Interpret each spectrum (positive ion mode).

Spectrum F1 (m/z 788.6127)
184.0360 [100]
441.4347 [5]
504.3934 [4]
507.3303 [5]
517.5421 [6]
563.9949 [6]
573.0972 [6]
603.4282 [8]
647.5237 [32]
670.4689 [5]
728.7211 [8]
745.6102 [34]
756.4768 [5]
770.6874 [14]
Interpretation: Probably PC 36:1, C44H86NO8P, as [M+H]+. Estimated probability 0.74. Retention time: 85.6 min.
Annotated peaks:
- 184.0360 = C4H11NO5P+
- 745.6102 = C43H86O7P+ (HNCO lost)

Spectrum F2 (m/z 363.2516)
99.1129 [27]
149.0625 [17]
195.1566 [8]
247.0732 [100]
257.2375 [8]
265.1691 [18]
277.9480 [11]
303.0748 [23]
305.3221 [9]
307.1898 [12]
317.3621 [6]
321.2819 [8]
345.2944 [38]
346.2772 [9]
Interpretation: Tentative composition C22H35O4+. A better scan would help confirm this. Some main peaks are unassigned, so the spectrum may be mixed. Retention time: 85.1 min.

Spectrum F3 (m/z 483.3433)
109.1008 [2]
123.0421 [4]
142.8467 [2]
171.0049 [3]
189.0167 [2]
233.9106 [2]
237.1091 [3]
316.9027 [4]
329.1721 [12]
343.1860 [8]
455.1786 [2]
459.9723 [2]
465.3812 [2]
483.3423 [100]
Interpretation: [M+Na]+ of C29H48O4; a weak lead is 2-O-(8-methylnonyl) 1-O-undecyl benzene-1,2-dicarboxylate, CCCCCCCCCCCOC(=O)c1ccccc1C(=O)OCCCCCCCC(C)C or something close to it. Retention time: 85.9 min.

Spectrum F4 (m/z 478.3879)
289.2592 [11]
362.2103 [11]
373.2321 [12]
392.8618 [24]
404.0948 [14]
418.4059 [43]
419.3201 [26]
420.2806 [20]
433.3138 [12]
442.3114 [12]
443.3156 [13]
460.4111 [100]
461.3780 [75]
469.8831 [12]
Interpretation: Tentative composition C29H52NO4+. A better scan would help confirm this. Some main peaks are unassigned, so the spectrum may be mixed. Retention time: 85.8 min.

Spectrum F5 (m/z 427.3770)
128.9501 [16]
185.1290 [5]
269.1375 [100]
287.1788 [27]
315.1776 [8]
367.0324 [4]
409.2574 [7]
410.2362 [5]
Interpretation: Ion formula C26H51O4+; adduct and structure open. A better scan would help confirm this. Some main peaks are unassigned, so the spectrum may be mixed. Retention time: 85.2 min.

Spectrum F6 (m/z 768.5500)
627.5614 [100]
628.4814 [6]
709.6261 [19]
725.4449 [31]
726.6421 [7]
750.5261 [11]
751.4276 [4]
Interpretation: Likely formula C43H75O8P ([M+NH4]+, ion C43H79NO8P+). Likely class: Glycerophospholipids. Estimated probability 0.74. Retention time: 84.8 min.
Possible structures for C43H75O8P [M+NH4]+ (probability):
- CCC=CCC=CCC=CCC=CCC=CCCCCCC(=O)OC(COC(=O)CCCCCCCCCCCCCCC)COP(=O)(O)OCC: 0.05
- other: 0.95

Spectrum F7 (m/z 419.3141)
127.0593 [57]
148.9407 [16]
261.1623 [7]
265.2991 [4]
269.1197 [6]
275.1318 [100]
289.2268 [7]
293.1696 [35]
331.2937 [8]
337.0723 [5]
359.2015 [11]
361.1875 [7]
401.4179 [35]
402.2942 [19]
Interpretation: Tentative composition C26H43O4+. A better scan would help confirm this. Some main peaks are unassigned, so the spectrum may be mixed. Retention time: 85.5 min.

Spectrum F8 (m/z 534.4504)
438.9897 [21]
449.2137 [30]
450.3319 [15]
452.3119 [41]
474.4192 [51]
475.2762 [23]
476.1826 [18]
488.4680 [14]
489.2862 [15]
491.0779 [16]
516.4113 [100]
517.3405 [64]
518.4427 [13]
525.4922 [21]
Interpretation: Tentative composition C33H60NO4+. A better scan would help confirm this. Some main peaks are unassigned, so the spectrum may be mixed. Retention time: 85.1 min.

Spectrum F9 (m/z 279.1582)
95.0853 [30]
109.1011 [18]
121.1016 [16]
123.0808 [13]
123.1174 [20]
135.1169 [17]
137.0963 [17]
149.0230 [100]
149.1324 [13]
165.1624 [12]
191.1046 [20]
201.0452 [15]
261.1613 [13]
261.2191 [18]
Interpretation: Likely formula C16H22O4 ([M+H]+, ion C16H23O4+). Likely class: Benzene and substituted derivatives. Estimated probability 0.88. Retention time: 85.0 min.
Annotated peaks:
- 95.0853 = C7H11+
- 109.1011 = C8H13+
- 121.1016 = C9H13+
- 123.0808 = C8H11O+
- 123.1174 = C9H15+
- 135.1169 = C10H15+
- 137.0963 = C9H13O+
- 149.0230 = C8H5O3+
- 149.1324 = C11H17+
Possible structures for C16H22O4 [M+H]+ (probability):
- Dibutyl phthalate, CCCCOC(=O)c1ccccc1C(=O)OCCCC: 0.10
- other: 0.90

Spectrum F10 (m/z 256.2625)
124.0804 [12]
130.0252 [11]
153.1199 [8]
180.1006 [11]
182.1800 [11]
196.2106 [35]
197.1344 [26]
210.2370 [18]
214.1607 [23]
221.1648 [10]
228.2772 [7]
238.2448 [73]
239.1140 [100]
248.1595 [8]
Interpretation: Tentative composition C16H34NO+. Some main peaks are unassigned, so the spectrum may be mixed. Retention time: 85.3 min.

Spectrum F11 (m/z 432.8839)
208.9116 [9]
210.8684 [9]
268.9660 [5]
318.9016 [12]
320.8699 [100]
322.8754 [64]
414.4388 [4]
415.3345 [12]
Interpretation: Reads as inorganic or metal-containing ion. A better scan would help confirm this. Estimated probability 0.78. Retention time: 85.5 min.

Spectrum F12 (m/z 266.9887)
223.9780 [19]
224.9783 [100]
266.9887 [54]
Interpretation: Reads as inorganic or metal-containing ion. Estimated probability 0.80. Retention time: 86.0 min.

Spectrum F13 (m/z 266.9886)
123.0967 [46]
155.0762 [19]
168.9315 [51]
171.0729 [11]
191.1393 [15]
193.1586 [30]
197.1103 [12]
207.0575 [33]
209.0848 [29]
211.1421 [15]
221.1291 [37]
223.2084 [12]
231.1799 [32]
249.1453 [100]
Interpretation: Reads as inorganic or metal-containing ion. A better scan would help confirm this. Estimated probability 0.78. Retention time: 84.9 min.

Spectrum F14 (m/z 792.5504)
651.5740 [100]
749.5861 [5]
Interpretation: Ion formula C45H79NO8P+; adduct and structure open. A better scan would help confirm this. Retention time: 85.3 min.

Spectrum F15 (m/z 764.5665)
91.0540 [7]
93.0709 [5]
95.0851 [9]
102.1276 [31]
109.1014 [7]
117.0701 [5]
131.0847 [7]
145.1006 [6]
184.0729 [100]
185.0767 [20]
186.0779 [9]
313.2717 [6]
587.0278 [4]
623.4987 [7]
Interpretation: By mass alone: 145.1006 C11H13+, 131.0847 C10H11+, 109.1014 C8H13+, 102.1276 C6H16N+, 95.0851 C7H11+, 91.0540 C7H7+. Formula: undetermined. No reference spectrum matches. Retention time: 84.9 min.

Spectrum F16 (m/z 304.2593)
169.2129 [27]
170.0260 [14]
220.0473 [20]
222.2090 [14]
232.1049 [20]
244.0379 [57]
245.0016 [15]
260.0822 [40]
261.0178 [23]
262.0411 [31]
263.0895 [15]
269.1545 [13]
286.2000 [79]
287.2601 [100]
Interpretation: Ion formula C18H35NNaO+; adduct and structure open. This ion alone may not settle the call. Some main peaks are unassigned, so the spectrum may be mixed. Retention time: 85.7 min.

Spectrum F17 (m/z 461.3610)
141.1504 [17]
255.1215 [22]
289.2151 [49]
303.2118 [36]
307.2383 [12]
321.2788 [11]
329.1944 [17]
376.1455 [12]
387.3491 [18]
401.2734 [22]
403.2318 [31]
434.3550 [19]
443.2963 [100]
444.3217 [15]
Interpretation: Ion formula C29H49O4+; adduct and structure open. This ion alone may not settle the call. Some main peaks are unassigned, so the spectrum may be mixed. Retention time: 85.9 min.

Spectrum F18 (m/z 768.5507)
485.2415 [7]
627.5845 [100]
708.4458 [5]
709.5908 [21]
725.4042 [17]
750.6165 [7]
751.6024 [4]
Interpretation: Tentative composition C43H79NO8P+. Likely class: Glycerophospholipids. Estimated probability 0.69. Retention time: 85.9 min.

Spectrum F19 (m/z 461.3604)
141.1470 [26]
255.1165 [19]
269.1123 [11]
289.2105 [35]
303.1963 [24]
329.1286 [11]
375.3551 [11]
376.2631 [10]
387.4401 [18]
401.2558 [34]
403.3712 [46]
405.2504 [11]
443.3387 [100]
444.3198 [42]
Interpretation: Tentative composition C29H49O4+. Some main peaks are unassigned, so the spectrum may be mixed. Retention time: 84.7 min.

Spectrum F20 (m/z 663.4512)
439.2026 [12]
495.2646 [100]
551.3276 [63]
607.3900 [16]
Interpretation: [M+H]+ of C42H63O4P, probably Tris(2,4-di-tert-butylphenyl)phosphate, CC(C)(C)c1ccc(OP(=O)(Oc2ccc(C(C)(C)C)cc2C(C)(C)C)Oc2ccc(C(C)(C)C)cc2C(C)(C)C)c(C(C)(C)C)c1. Likely class: Organic phosphoric acids and derivatives. Estimated probability 0.80. Retention time: 85.0 min.
Annotated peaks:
- 439.2026 = C26H32O4P+
- 495.2646 = C30H40O4P+
- 551.3276 = C34H48O4P+
- 607.3900 = C38H56O4P+ (C4H8 lost)
Possible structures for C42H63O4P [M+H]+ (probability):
- Tris(2,4-di-tert-butylphenyl)phosphate, CC(C)(C)c1ccc(OP(=O)(Oc2ccc(C(C)(C)C)cc2C(C)(C)C)Oc2ccc(C(C)(C)C)cc2C(C)(C)C)c(C(C)(C)C)c1: 0.80
- tris(3,5-ditert-butylphenyl) phosphate, CC(C)(C)c1cc(OP(=O)(Oc2cc(C(C)(C)C)cc(C(C)(C)C)c2)Oc2cc(C(C)(C)C)cc(C(C)(C)C)c2)cc(C(C)(C)C)c1: 0.04
- other: 0.16

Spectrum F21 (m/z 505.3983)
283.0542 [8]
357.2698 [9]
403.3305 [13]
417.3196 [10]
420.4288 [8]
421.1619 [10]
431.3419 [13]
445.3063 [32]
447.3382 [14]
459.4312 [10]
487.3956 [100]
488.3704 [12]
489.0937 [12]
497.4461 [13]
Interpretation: Tentative composition C30H53N2O4+. Some main peaks are unassigned, so the spectrum may be mixed. Retention time: 85.5 min.

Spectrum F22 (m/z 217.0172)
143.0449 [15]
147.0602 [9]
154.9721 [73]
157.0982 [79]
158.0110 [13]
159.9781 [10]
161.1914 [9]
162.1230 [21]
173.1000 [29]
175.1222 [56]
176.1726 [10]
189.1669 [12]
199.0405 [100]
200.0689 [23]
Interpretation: Formula: undetermined. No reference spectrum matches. Retention time: 86.0 min.

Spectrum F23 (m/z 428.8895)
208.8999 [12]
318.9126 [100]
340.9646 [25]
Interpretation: [M+H]+ of C9H15Cl6O4P, probably Tris(1,3-dichloro-2-propyl) phosphate, O=P(OC(CCl)CCl)(OC(CCl)CCl)OC(CCl)CCl. Likely class: Organic phosphoric acids and derivatives. A better scan would help confirm this. Estimated probability 0.75. Retention time: 85.7 min.
Possible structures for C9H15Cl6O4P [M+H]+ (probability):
- Tris(1,3-dichloro-2-propyl) phosphate, O=P(OC(CCl)CCl)(OC(CCl)CCl)OC(CCl)CCl: 0.75
- other: 0.25

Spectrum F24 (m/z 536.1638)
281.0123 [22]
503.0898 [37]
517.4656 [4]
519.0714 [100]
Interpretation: Reads as siloxane background ion. A better scan would help confirm this. Estimated probability 0.93. Retention time: 85.8 min.

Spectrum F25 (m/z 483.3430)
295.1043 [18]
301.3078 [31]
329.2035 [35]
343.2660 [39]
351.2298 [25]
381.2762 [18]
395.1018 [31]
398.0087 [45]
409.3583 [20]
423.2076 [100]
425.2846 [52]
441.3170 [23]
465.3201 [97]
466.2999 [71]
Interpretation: Tentative composition C29H48NaO4+. This ion alone may not settle the call. Retention time: 84.8 min.

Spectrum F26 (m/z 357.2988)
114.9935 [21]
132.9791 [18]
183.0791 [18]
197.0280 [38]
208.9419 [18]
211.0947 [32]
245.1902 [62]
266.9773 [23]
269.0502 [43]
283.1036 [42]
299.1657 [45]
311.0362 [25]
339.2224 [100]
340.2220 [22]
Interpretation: Tentative composition C21H41O4+. A better scan would help confirm this. Some main peaks are unassigned, so the spectrum may be mixed. Retention time: 85.6 min.

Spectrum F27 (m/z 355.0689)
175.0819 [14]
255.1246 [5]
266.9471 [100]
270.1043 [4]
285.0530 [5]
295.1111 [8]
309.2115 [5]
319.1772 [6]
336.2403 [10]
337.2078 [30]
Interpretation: Reads as siloxane background ion. A better scan would help confirm this. Estimated probability 0.93. Retention time: 85.2 min.

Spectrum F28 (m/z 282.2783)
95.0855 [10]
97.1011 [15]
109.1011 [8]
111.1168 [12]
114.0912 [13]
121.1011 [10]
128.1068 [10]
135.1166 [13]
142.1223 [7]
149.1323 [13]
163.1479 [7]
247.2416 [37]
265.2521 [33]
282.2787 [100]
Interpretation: Tentatively the lipid FA 18:1 amide (C18H35NO, [M+H]+). Estimated probability 0.53. Retention time: 85.8 min.
Annotated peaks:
- 95.0855 = C7H11+
- 97.1011 = C7H13+
- 109.1011 = C8H13+
- 111.1168 = C8H15+
- 114.0912 = C6H12NO+
- 121.1011 = C9H13+
- 128.1068 = C7H14NO+
- 135.1166 = C10H15+
- 142.1223 = C8H16NO+
- 149.1323 = C11H17+
- 247.2416 = C18H31+ (H2O + NH3 lost)
- 265.2521 = C18H33O+ (NH3 lost)
- 282.2787 = C18H36NO+ precursor

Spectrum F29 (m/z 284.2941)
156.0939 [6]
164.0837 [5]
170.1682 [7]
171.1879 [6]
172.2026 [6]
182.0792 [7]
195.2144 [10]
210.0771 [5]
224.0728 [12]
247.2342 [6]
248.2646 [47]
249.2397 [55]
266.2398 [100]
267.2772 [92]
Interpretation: Tentative composition C18H38NO+. Some main peaks are unassigned, so the spectrum may be mixed. Retention time: 85.0 min.

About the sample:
Species: Mus musculus
Mass spectrometer: LTQ Orbitrap Velos
Study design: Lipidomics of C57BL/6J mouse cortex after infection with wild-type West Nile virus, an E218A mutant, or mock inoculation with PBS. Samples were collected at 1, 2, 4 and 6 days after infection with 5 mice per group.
Sample metadata: time: 6 days; treatment: mock (PBS); strain: C57BL/6J; material: brain cortex; method: LC-MS/MS lipidomics, positive mode, C18 150 mm; extract: MPLEx chloroform/methanol, lipid phase
Dataset: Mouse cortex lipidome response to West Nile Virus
